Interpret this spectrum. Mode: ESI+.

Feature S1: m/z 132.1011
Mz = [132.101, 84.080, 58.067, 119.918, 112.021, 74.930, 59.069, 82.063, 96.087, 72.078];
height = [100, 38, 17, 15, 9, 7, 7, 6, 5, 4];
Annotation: Ion C6H14NO2+, likely [M+H]+ of C6H13NO2; structure open. Retention 16 s.

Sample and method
Species: Acinonyx jubatus
Instrument: maXis
This injection: material: feces; method: C18 positive ESI maXis; time: DAY 13; health: healthy; treatment: diet change to new meat diet
Title: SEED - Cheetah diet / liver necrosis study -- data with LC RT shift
